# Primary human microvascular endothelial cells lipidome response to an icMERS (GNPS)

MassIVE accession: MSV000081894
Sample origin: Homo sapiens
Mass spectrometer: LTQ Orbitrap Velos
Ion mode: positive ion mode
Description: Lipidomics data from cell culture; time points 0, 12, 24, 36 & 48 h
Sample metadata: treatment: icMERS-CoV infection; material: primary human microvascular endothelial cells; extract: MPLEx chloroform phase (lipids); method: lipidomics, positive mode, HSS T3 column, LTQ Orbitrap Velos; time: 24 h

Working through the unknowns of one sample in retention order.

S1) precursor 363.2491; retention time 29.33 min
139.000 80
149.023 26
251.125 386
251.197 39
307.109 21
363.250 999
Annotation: [M+Na]+ of C20H36O4; best candidate, uncertain: Bis(2-ethylhexyl), CCCCC(CC)COC(=O)C=CC(=O)OCC(CC)CCCC. Estimated probability 0.50.
Assigned peaks: m/z 363.250 C20H36NaO4+ precursor; m/z 251.197 C14H28NaO2+ (C6H8O2 lost); m/z 251.125 C12H20NaO4+ (C8H16 lost); m/z 139.000 C4H4NaO4+
Possible structures for C20H36O4 [M+Na]+ (probability): Bis(2-ethylhexyl), CCCCC(CC)COC(=O)C=CC(=O)OCC(CC)CCCC, p=50%; 2-Butenedioic acid (2Z)-, dioctyl ester, CCCCCCCCOC(=O)C=CC(=O)OCCCCCCCC, p=7%; bis(6-methylheptyl) (Z)-but-2-enedioate, CC(C)CCCCCOC(=O)C=CC(=O)OCCCCCC(C)C, p=3%; none of these, p=40%

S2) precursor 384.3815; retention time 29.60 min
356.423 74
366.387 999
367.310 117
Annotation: Tentative composition C24H50NO2+. This scan alone may not settle the call.

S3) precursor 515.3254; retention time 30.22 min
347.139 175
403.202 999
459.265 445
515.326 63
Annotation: Likely formula C31H47O4P ([M+H]+, ion C31H48O4P+). Estimated probability 0.85.
Assigned peaks: m/z 515.326 C31H48O4P+ precursor; m/z 459.265 C27H40O4P+ (C4H8 lost); m/z 403.202 C23H32O4P+ (C8H16 lost); m/z 347.139 C19H24O4P+ (C12H24 lost)

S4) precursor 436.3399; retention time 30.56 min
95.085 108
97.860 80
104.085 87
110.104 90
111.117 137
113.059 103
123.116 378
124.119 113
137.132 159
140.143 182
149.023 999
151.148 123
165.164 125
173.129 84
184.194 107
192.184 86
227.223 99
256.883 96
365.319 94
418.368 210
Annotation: Tentative composition C26H46NO4+. Estimated probability 0.86.
Assigned peaks: m/z 165.164 C12H21+; m/z 151.148 C11H19+; m/z 149.023 C8H5O3+; m/z 137.132 C10H17+; m/z 123.116 C9H15+; m/z 113.059 C6H9O2+; m/z 111.117 C8H15+; m/z 95.085 C7H11+

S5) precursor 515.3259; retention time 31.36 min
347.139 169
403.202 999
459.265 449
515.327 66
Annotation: Likely formula C31H47O4P ([M+H]+, ion C31H48O4P+). Estimated probability 0.85.
Assigned peaks: m/z 515.327 C31H48O4P+ precursor; m/z 459.265 C27H40O4P+ (C4H8 lost); m/z 403.202 C23H32O4P+ (C8H16 lost); m/z 347.139 C19H24O4P+ (C12H24 lost)

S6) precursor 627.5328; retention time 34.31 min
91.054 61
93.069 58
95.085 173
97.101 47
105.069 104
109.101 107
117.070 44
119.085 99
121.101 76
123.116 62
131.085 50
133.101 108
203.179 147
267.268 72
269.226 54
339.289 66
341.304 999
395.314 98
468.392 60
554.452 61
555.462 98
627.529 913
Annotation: Tentative composition C41H71O4+. Estimated probability 0.75.
Assigned peaks: m/z 627.529 C41H71O4+ precursor; m/z 395.314 C24H43O4+; m/z 341.304 C21H41O3+; m/z 339.289 C21H39O3+; m/z 269.226 C20H29+; m/z 267.268 C18H35O+; m/z 203.179 C15H23+; m/z 133.101 C10H13+; m/z 131.085 C10H11+; m/z 123.116 C9H15+; m/z 121.101 C9H13+; m/z 119.085 C9H11+; m/z 117.070 C9H9+; m/z 109.101 C8H13+; m/z 105.069 C8H9+; m/z 97.101 C7H13+; m/z 95.085 C7H11+; m/z 93.069 C7H9+; m/z 91.054 C7H7+

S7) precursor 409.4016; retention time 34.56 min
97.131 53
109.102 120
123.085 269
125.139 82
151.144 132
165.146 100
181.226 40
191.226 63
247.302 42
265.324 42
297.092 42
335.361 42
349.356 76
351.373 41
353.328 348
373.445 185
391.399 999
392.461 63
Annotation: Ion formula C27H53O2+; adduct and structure open. This scan alone may not settle the call. Much of the strong signal is not assigned to this ion.

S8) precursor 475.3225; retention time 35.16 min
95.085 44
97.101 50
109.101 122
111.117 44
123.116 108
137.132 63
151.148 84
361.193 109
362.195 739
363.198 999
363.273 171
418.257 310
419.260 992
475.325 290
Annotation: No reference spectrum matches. No confident formula. Mass differences fit C4H8 to 419.260. By mass alone: 151.148 C11H19+, 137.132 C10H17+, 123.116 C9H15+, 109.101 C8H13+.

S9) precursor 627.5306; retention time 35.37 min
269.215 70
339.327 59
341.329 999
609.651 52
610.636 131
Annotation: Ion formula C41H71O4+; adduct and structure open. This scan alone may not settle the call. Much of the strong signal is not assigned to this ion.

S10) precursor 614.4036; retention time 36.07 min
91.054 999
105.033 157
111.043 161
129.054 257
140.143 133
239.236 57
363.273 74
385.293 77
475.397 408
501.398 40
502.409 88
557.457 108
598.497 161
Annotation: Tentative composition C36H56NO7+. Estimated probability 0.68.
Assigned peaks: m/z 385.293 C22H41O5+; m/z 363.273 C19H39O6+; m/z 239.236 C16H31O+; m/z 129.054 C6H9O3+; m/z 111.043 C6H7O2+; m/z 105.033 C7H5O+; m/z 91.054 C7H7+
Possible structures for C36H52O7 [M+NH4]+ (probability): CC(C)CCCCCCCCCCCCC(=O)OCC(O)C1OC(c2ccccc2)OC2COC(c3ccccc3)OC21, p=7%; CCCCCCCCCCCCCCCC(=O)OCC(O)C1OC(c2ccccc2)OC2COC(c3ccccc3)OC21, p=5%; none of these, p=88%

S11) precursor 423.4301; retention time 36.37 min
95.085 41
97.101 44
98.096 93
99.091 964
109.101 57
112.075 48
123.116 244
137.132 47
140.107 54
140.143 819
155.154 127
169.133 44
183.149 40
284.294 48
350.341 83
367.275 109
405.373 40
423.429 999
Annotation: Tentatively N-(2,2,6,6-tetramethylpiperidin-4-yl)octadecanamide, CCCCCCCCCCCCCCCCCC(=O)NC1CC(C)(C)NC(C)(C)C1 or a related isomer (C27H54N2O, [M+H]+). Estimated probability 0.65.
Assigned peaks: m/z 423.429 C27H55N2O+ precursor; m/z 350.341 C23H44NO+ (C4H11N lost); m/z 284.294 C18H38NO+ (C9H17N lost); m/z 183.149 C10H19N2O+; m/z 169.133 C9H17N2O+; m/z 155.154 C9H19N2+; m/z 140.143 C9H18N+; m/z 140.107 C8H14NO+; m/z 137.132 C10H17+; m/z 123.116 C9H15+; m/z 112.075 C6H10NO+; m/z 109.101 C8H13+; m/z 99.091 C5H11N2+; m/z 98.096 C6H12N+; m/z 97.101 C7H13+; m/z 95.085 C7H11+
Possible structures for C27H54N2O [M+H]+ (probability): N-(2,2,6,6-tetramethylpiperidin-4-yl)octadecanamide, CCCCCCCCCCCCCCCCCC(=O)NC1CC(C)(C)NC(C)(C)C1, p=65%; none of these, p=35%

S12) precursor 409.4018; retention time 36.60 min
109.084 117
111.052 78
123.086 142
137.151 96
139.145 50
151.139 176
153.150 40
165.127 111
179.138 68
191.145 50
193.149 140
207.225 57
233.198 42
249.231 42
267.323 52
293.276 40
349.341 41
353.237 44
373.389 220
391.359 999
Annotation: Ion formula C27H53O2+; adduct and structure open. This scan alone may not settle the call. Much of the strong signal is not assigned to this ion.

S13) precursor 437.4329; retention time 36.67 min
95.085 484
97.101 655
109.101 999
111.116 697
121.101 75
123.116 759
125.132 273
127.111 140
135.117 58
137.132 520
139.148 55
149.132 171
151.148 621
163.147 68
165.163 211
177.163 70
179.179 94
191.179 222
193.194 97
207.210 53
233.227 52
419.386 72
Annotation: Likely formula C29H56O2 ([M+H]+, ion C29H57O2+). Estimated probability 0.86.
Assigned peaks: m/z 207.210 C15H27+; m/z 193.194 C14H25+; m/z 191.179 C14H23+; m/z 179.179 C13H23+; m/z 177.163 C13H21+; m/z 165.163 C12H21+; m/z 163.147 C12H19+; m/z 151.148 C11H19+; m/z 149.132 C11H17+; m/z 139.148 C10H19+; m/z 137.132 C10H17+; m/z 135.117 C10H15+; m/z 127.111 C8H15O+; m/z 125.132 C9H17+; m/z 123.116 C9H15+; m/z 121.101 C9H13+; m/z 111.116 C8H15+; m/z 109.101 C8H13+; m/z 97.101 C7H13+; m/z 95.085 C7H11+

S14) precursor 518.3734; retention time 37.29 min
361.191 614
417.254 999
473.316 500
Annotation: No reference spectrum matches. Formula candidates: C31H53NO3P+ (score 0.27, explains 100%). Mass differences fit C2H7N to 473.316.

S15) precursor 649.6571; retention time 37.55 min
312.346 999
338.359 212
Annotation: Ion formula C42H85N2O2+; adduct and structure open. This scan alone may not settle the call. Much of the strong signal is not assigned to this ion.
